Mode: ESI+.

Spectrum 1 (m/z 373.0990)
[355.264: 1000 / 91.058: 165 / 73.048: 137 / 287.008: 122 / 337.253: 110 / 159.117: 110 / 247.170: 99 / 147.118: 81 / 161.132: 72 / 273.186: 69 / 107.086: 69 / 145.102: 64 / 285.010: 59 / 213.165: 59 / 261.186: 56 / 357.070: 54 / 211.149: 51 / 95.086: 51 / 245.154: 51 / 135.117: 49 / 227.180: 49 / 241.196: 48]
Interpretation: Small ions: 161.132 C12H17+, 159.117 C12H15+, 147.118 C11H15+, 145.102 C11H13+, 107.086 C8H11+, 95.086 C7H11+. Formula: undetermined. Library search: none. It comes off at 18.3 min.

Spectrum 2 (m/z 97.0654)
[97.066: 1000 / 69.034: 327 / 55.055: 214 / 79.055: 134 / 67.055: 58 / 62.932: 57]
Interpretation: Tentative composition C6H9O+. It comes off at 18.3 min.
Peaks:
  55.055 C4H7+ loss of C2H2O
  67.055 C5H7+ loss of CH2O
  69.034 C4H5O+ loss of C2H4
  79.055 C6H7+ loss of H2O
  97.066 C6H9O+ (precursor)
Possible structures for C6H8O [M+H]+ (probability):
  3-methyl-2-methylidenecyclobutan-1-one, C=C1C(=O)CC1C (8%)
  2-ethenyl-3-ethyloxirene, C=CC1=C(CC)O1 (7%)
  1,3-dimethylbicyclo[1.1.0]butan-2-one, CC12CC1(C)C2=O (5%)
  something else (80%)

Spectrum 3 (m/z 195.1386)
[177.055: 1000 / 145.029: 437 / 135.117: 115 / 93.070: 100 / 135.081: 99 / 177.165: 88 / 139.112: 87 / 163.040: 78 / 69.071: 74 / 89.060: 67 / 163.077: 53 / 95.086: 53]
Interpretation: Likely formula C12H18O2 ([M+H]+, ion C12H19O2+). Some main peaks are unassigned, so the spectrum may be mixed. It comes off at 18.3 min.

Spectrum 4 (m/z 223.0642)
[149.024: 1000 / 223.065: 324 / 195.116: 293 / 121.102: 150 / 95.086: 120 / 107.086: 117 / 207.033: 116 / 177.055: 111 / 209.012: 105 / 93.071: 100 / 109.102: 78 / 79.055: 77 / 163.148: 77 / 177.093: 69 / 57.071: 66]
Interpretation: Small ions: 107.086 C8H11+, 95.086 C7H11+, 93.071 C7H9+, 79.055 C6H7+. Formula: undetermined. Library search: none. It comes off at 18.3 min.

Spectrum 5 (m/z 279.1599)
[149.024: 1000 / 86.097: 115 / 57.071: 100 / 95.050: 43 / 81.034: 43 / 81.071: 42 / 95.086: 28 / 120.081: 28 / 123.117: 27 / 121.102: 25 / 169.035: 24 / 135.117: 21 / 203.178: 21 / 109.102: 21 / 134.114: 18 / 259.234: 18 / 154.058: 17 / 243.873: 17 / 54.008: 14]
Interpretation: Small ions: 86.097 C5H12N+, 57.071 C4H9+. Formula: undetermined. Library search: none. It comes off at 18.4 min.

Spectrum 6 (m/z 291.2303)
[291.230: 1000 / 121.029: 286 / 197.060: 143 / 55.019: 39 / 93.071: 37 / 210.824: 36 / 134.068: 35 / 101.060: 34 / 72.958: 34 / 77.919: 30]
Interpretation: Ion formula C17H32NaO2+; adduct and structure open. Another ion of the same compound would help confirm this. It comes off at 18.4 min.

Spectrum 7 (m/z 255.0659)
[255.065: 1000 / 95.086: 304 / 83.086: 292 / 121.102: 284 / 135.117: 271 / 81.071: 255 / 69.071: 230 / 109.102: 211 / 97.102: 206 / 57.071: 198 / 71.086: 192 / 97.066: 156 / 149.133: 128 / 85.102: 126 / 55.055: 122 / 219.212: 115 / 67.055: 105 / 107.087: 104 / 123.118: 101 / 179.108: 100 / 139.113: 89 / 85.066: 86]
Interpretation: Small ions: 97.066 C6H9O+, 85.102 C6H13+, 85.066 C5H9O+, 71.086 C5H11+, 69.071 C5H9+, 67.055 C5H7+, 57.071 C4H9+, 55.055 C4H7+. Formula: undetermined. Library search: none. It comes off at 18.4 min.

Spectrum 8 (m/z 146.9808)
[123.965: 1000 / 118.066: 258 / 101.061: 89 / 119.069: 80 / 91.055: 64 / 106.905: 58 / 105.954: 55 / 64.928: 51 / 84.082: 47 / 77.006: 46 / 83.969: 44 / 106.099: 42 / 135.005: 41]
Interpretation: Likely inorganic or metal-containing ion. It comes off at 18.4 min.

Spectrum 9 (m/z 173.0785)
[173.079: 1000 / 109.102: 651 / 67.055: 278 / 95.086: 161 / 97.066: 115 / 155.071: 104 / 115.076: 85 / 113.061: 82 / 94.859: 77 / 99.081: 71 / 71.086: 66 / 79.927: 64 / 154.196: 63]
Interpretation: Tentative composition C6H14NaO4+. It comes off at 18.4 min.

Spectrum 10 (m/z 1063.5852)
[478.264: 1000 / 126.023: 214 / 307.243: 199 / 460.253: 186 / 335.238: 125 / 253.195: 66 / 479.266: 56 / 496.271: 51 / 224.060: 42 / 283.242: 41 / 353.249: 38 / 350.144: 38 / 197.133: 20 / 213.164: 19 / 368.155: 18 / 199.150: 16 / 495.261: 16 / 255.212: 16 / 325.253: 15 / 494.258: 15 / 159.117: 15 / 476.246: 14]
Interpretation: Tentative composition C52H91N2O16S2+. It comes off at 18.4 min.
Peaks:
  126.023 C2H8NO3S+
  224.060 C7H14NO5S+
  253.195 C19H25+

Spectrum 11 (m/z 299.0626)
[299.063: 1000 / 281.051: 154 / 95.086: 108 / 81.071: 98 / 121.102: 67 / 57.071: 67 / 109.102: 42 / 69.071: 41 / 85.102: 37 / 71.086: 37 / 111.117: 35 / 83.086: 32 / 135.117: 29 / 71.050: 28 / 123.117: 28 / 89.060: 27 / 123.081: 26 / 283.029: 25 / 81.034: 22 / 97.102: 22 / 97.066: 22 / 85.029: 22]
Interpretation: Small ions: 97.102 C7H13+, 97.066 C6H9O+, 95.086 C7H11+, 89.060 C4H9O2+, 85.102 C6H13+, 85.029 C4H5O2+, 83.086 C6H11+, 81.071 C6H9+, 81.034 C5H5O+, 71.086 C5H11+, 71.050 C4H7O+, 69.071 C5H9+, 57.071 C4H9+. Formula: undetermined. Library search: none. It comes off at 18.5 min.

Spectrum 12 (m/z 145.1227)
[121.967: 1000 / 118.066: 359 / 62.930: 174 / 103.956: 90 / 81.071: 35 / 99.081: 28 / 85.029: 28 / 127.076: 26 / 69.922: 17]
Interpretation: Likely formula C8H16O2 ([M+H]+, ion C8H17O2+). Some main peaks are unassigned, so the spectrum may be mixed. It comes off at 18.5 min.

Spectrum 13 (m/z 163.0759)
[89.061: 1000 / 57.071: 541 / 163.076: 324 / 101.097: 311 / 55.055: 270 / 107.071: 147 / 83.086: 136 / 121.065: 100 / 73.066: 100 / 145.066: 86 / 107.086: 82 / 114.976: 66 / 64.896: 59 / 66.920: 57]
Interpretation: Ion formula C10H11O2+; adduct and structure open. It comes off at 18.5 min.

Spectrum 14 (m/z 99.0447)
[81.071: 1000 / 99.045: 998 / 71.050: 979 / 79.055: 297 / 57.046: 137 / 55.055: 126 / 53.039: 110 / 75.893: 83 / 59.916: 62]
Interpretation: Tentative composition C5H7O2+. This scan alone may not settle the call. It comes off at 18.6 min.

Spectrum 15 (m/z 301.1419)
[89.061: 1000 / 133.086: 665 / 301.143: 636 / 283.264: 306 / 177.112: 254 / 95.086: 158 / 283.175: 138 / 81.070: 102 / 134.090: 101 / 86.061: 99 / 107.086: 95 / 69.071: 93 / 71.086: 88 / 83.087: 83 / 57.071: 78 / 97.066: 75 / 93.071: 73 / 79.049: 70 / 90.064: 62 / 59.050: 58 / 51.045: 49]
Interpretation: Tentatively Dibutyl phthalate, CCCCOC(=O)c1ccccc1C(=O)OCCCC or a related isomer (C16H22O4, [M+Na]+). Another ion of the same compound would help confirm this. It comes off at 18.6 min.
Peaks:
  57.071 C4H9+
  59.050 C3H7O+
  69.071 C5H9+
  71.086 C5H11+
  81.070 C6H9+
  83.087 C6H11+
  93.071 C7H9+
  95.086 C7H11+
  97.066 C6H9O+
  107.086 C8H11+
  301.143 C16H22NaO4+ (precursor)

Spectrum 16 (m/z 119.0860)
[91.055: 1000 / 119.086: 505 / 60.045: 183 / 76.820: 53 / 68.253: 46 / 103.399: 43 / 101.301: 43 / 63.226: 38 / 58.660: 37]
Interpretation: Ion formula C9H11+; adduct and structure open. This scan alone may not settle the call. It comes off at 18.6 min.
Peaks:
  91.055 C7H7+ loss of C2H4
  119.086 C9H11+ (precursor)

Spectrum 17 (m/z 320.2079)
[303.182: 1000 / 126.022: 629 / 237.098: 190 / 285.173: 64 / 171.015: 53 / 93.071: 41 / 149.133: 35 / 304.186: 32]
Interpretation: Neutral losses: NH3 to 303.182. Formula: undetermined. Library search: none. It comes off at 18.6 min.

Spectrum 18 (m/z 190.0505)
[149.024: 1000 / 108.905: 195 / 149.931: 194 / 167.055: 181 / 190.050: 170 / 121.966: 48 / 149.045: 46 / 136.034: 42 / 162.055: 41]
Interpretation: Tentative composition C10H8NO3+. Another ion of the same compound would help confirm this. It comes off at 18.6 min.
Peaks:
  149.024 C8H5O3+ loss of C2H3N
  162.055 C9H8NO2+ loss of CO
  190.050 C10H8NO3+ (precursor)

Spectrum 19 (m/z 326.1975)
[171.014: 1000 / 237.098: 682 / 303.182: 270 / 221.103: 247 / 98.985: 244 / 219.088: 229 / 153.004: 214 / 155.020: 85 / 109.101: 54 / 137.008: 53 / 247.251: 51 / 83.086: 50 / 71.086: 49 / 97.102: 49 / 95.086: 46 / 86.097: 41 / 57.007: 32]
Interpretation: Small ions: 109.101 C8H13+, 83.086 C6H11+. Formula: undetermined. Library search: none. It comes off at 18.6 min.

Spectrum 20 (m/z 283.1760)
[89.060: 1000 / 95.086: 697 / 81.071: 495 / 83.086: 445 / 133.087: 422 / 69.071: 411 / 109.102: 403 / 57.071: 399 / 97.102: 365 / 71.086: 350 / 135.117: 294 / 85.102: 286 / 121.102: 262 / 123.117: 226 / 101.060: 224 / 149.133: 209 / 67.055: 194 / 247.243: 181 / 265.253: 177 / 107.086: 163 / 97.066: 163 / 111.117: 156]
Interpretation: Likely formula C12H26O7 ([M+H]+, ion C12H27O7+). It comes off at 18.7 min.
Peaks:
  57.071 C4H9+
  67.055 C5H7+
  69.071 C5H9+
  71.086 C5H11+
  81.071 C6H9+
  83.086 C6H11+
  85.102 C6H13+
  89.060 C4H9O2+
  95.086 C7H11+
  97.066 C6H9O+
  97.102 C7H13+
  101.060 C5H9O2+
  107.086 C8H11+
  109.102 C8H13+
  111.117 C8H15+
  121.102 C9H13+
  123.117 C9H15+
  133.087 C6H13O3+
  135.117 C10H15+
  149.133 C11H17+
Possible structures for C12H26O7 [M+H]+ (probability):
  Hexaethylene glycol, OCCOCCOCCOCCOCCOCCO (29%)
  something else (71%)

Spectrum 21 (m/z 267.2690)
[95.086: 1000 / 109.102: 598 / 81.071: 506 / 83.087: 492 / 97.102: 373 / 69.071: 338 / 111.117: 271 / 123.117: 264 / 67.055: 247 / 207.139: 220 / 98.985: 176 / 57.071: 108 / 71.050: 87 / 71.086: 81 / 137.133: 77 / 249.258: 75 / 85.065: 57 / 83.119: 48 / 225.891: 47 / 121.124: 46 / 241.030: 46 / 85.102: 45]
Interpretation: A weak lead: FOH 18:2, C18H34O, [M+H]+. It comes off at 18.7 min.
Peaks:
  57.071 C4H9+
  67.055 C5H7+
  69.071 C5H9+
  71.050 C4H7O+
  71.086 C5H11+
  81.071 C6H9+
  83.087 C6H11+
  85.065 C5H9O+
  85.102 C6H13+
  95.086 C7H11+
  97.102 C7H13+
  109.102 C8H13+
  111.117 C8H15+
  123.117 C9H15+
  137.133 C10H17+
  249.258 C18H33+ loss of H2O

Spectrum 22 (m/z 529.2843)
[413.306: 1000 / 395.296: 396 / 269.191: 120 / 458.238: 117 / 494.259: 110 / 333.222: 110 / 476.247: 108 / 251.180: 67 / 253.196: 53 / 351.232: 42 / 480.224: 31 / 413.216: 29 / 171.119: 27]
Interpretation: Ion formula C27H45O8S+; adduct and structure open. It comes off at 18.8 min.

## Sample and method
Species: Mus musculus
MS platform: Q-Exactive
Study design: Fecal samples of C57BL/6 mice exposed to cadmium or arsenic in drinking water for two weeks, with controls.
Time: 2 weeks exposure
Material: feces
Medium: drinking water
Method: nanoLC Q-Exactive positive DDA
Strain: C57BL/6
Study: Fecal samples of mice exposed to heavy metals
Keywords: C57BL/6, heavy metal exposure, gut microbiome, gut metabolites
